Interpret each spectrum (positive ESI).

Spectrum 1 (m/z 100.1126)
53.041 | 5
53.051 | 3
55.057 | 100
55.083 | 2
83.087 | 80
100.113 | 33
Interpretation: Composition C6H14N+; not identified further. Retention time: 316 s.

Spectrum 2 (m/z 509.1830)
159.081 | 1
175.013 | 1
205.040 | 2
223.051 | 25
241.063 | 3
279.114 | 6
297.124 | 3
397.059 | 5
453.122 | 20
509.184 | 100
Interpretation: Likely metal adduct ion. Retention time: 282 s.

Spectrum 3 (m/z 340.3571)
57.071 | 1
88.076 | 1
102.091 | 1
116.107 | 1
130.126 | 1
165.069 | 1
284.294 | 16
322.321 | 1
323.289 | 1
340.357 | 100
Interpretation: Tentatively N-ethylicosanamide, CCCCCCCCCCCCCCCCCCCC(=O)NCC or a related isomer (C22H45NO, [M+H]+). Retention time: 279 s.
Peak formulas, by exact mass: 88.076 = C4H10NO+; 102.091 = C5H12NO+; 116.107 = C6H14NO+; 284.294 = C18H38NO+ loss of C4H8; 340.357 = C22H46NO+ (precursor)

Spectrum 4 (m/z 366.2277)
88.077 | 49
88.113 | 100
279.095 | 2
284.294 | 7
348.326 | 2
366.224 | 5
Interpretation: Candidate ion formulas, none certain: C20H32NO5+, score 0.55. Assuming C20H32NO5+: fragments: 88.113 C5H14N+, 88.077 C4H10NO+. Retention time: 305 s.

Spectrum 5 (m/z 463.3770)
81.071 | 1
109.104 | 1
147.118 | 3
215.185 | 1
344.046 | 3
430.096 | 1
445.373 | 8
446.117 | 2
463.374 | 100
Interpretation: Ion formula probably C29H51O4+. Retention time: 309 s.

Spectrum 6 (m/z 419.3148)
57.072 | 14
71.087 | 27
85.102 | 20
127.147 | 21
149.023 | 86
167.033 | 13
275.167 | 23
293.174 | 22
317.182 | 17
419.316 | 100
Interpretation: C26H43O4+; most likely C26H42O4 as [M+H]+. No structure assigned. A better scan would help confirm this. Retention time: 280 s.
Peak formulas, by exact mass: 71.087 = C5H11+; 85.102 = C6H13+; 127.147 = C9H19+; 149.023 = C8H5O3+; 167.033 = C8H7O4+; 293.174 = C17H25O4+; 419.316 = C26H43O4+ (precursor)

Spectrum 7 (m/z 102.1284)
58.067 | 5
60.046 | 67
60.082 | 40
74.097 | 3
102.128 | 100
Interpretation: Ion formula probably C6H16N+. Retention time: 313 s.

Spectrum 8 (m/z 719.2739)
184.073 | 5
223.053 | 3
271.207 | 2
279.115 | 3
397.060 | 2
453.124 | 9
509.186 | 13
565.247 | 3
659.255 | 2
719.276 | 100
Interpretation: Candidate ion formulas, none certain: C32H47O18+, score 0.51; C30H48NaO18+, score 0.16. The first would be C32H46O18 as [M+H]+. Assuming C32H47O18+: fragments: 659.255 C30H43O16+, 565.247 C25H41O14+, 509.186 C21H33O14+, 453.124 C17H25O14+, 397.060 C13H17O14+, 279.115 C22H15+, 271.207 C19H27O+. Mass differences fit C2H4O2 to 659.255. Retention time: 284 s.

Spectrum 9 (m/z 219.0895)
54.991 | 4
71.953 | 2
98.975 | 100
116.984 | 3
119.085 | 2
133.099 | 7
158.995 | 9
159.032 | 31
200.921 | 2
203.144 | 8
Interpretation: Likely metal adduct ion. Retention time: 308 s.

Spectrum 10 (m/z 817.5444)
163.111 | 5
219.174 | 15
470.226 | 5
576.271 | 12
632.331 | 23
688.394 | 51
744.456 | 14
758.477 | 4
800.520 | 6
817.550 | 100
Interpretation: Ion formula probably C48H73N4O7+. A better scan would help confirm this. Retention time: 307 s.
Peak formulas, by exact mass: 163.111 = C11H15O+; 219.174 = C15H23O+; 470.226 = C25H32N3O6+; 576.271 = C32H38N3O7+; 632.331 = C36H46N3O7+; 688.394 = C40H54N3O7+; 744.456 = C44H62N3O7+ loss of C4H11N; 758.477 = C45H64N3O7+ loss of C3H9N; 800.520 = C48H70N3O7+ loss of NH3; 817.550 = C48H73N4O7+ (precursor)

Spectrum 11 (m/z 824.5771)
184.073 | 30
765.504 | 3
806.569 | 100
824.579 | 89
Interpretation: Probably PC 38:5;O, C46H82NO9P, as [M+H]+. Another ion of the same compound would help confirm this. Retention time: 302 s.
Peak formulas, by exact mass: 184.073 = C5H15NO4P+; 806.569 = C46H81NO8P+ loss of H2O; 824.579 = C46H83NO9P+ (precursor)

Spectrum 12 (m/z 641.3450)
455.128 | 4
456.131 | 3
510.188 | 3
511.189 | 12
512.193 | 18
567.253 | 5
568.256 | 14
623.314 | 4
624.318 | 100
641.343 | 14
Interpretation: Candidate ion formulas, none certain: C39H46N4NaO3+, score 0.09. Mass differences fit NH3 to 624.318. Retention time: 283 s.

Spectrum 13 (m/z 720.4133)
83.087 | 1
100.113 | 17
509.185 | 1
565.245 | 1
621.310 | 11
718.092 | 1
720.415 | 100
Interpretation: Low-mass fragments fit 100.113 C6H14N+, 83.087 C6H11+. Retention time: 281 s.

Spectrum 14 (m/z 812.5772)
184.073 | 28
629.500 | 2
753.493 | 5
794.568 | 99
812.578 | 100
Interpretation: Ion formula probably C45H83NO9P+. Retention time: 299 s.
Peak formulas, by exact mass: 184.073 = C5H15NO4P+; 794.568 = C45H81NO8P+ loss of H2O; 812.578 = C45H83NO9P+ (precursor)

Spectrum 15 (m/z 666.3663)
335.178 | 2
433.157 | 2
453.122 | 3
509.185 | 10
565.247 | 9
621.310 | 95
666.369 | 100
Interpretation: Candidate ion formulas, none certain: C31H56NO14+, score 0.12. Mass differences fit C2H7N to 621.310. Retention time: 280 s.

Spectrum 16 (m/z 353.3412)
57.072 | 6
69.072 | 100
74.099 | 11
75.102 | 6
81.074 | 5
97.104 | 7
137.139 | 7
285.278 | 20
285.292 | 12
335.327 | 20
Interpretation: Composition C23H45O2+; not identified further. A better scan would help confirm this. Retention time: 311 s.

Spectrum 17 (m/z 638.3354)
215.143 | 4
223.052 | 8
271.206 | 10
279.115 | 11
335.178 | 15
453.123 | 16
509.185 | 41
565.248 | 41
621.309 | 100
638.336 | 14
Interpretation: Ion formula probably C33H54NO7P2+. Retention time: 290 s.
Possible structures for C33H50O7P2 [M+NH4]+ (probability): CC(C)(C)c1ccc(OP2OCC3(CO2)COP(=O)(Oc2ccc(C(C)(C)C)cc2C(C)(C)C)OC3)c(C(C)(C)C)c1 (0.39); none of these (0.61)
Peak formulas, by exact mass: 271.206 = C19H27O+; 453.123 = C21H27O7P2+; 509.185 = C25H35O7P2+; 565.248 = C29H43O7P2+ loss of C4H11N; 621.309 = C33H51O7P2+ loss of NH3; 638.336 = C33H54NO7P2+ (precursor)

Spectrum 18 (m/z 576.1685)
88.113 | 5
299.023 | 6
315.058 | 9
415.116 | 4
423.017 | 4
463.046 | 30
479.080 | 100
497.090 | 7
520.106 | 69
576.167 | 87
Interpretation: Candidate ion formulas, none certain: C25H31NNaO13+, score 0.26. Mass differences fit C4H8 to 520.106. Retention time: 277 s.

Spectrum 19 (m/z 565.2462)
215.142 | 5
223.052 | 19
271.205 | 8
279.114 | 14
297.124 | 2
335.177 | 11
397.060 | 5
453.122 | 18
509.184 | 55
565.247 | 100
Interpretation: Ion formula probably C29H43O7P2+. Retention time: 280 s.
Peak formulas, by exact mass: 215.142 = C15H19O+; 223.052 = C11H12O3P+; 271.205 = C19H27O+; 297.124 = C15H22O4P+; 397.060 = C17H19O7P2+; 453.122 = C21H27O7P2+; 509.184 = C25H35O7P2+ loss of C4H8; 565.247 = C29H43O7P2+ (precursor)

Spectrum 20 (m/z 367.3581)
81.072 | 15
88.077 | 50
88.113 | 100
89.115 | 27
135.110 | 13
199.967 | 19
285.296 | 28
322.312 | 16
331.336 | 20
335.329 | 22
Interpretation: Mass differences fit 2 H2O to 331.336. Low-mass fragments fit 88.113 C5H14N+, 88.077 C4H10NO+. Retention time: 309 s.

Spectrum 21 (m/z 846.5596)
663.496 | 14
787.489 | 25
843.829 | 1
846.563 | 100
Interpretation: Probably PC 38:5;O, C46H82NO9P, as [M+Na]+. Retention time: 313 s.
Peak formulas, by exact mass: 787.489 = C43H73NaO9P+ loss of C3H9N; 846.563 = C46H82NNaO9P+ (precursor)

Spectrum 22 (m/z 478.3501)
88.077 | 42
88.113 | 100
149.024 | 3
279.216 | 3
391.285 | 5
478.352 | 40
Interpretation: Candidate ion formulas, none certain: C28H48NO5+, score 0.40. Low-mass fragments fit 88.113 C5H14N+, 88.077 C4H10NO+. Retention time: 298 s.

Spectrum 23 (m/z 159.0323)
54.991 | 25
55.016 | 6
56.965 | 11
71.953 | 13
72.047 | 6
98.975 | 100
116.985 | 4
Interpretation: Likely inorganic or metal-containing ion. Retention time: 308 s.

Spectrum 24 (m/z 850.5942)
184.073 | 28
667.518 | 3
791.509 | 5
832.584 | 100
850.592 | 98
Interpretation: A weak lead: PC 40:6;O, C48H84NO9P, [M+H]+. Retention time: 315 s.
Peak formulas, by exact mass: 184.073 = C5H15NO4P+; 832.584 = C48H83NO8P+ loss of H2O; 850.592 = C48H85NO9P+ (precursor)

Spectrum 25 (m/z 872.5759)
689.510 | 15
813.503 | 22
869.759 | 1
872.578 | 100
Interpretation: Probably PC 40:6;O, C48H84NO9P, as [M+Na]+. Retention time: 315 s.
Peak formulas, by exact mass: 813.503 = C45H75NaO9P+ loss of C3H9N; 872.578 = C48H84NNaO9P+ (precursor)

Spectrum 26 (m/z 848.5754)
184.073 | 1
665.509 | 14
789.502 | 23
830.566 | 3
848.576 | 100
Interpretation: Probably PC 38:4;O, C46H84NO9P, as [M+Na]+. Retention time: 315 s.
Peak formulas, by exact mass: 789.502 = C43H75NaO9P+ loss of C3H9N; 830.566 = C46H82NNaO8P+ loss of H2O; 848.576 = C46H84NNaO9P+ (precursor)

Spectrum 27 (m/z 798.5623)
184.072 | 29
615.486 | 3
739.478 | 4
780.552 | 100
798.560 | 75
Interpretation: Ion formula probably C44H81NO9P+. Another ion of the same compound would help confirm this. Retention time: 278 s.
Peak formulas, by exact mass: 184.072 = C5H15NO4P+; 780.552 = C44H79NO8P+ loss of H2O; 798.560 = C44H81NO9P+ (precursor)

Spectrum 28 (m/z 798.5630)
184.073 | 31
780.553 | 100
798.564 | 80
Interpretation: A weak lead: PC O-36:5;O2, C44H80NO9P, [M+H]+. Retention time: 302 s.
Peak formulas, by exact mass: 184.073 = C5H15NO4P+; 780.553 = C44H79NO8P+ loss of H2O; 798.564 = C44H81NO9P+ (precursor)

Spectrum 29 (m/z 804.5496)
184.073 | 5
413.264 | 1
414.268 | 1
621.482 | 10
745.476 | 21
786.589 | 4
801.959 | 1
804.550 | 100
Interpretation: C44H80NNaO8P+; most likely C44H80NO8P as [M+Na]+. No structure assigned. Likely class: Glycerophospholipids. Retention time: 305 s.
Peak formulas, by exact mass: 745.476 = C41H71NaO8P+ loss of C3H9N; 804.550 = C44H80NNaO8P+ (precursor)

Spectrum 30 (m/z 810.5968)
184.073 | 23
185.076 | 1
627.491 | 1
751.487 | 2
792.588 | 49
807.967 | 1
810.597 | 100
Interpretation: Ion formula probably C46H85NO8P+. Retention time: 307 s.
Peak formulas, by exact mass: 184.073 = C5H15NO4P+; 792.588 = C46H83NO7P+ loss of H2O; 810.597 = C46H85NO8P+ (precursor)

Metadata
Sample origin: Ovis aries
Study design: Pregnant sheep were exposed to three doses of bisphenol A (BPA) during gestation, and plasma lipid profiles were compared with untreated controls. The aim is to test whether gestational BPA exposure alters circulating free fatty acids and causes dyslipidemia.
Dose: low
Material: plasma
Treatment: gestational BPA
Project: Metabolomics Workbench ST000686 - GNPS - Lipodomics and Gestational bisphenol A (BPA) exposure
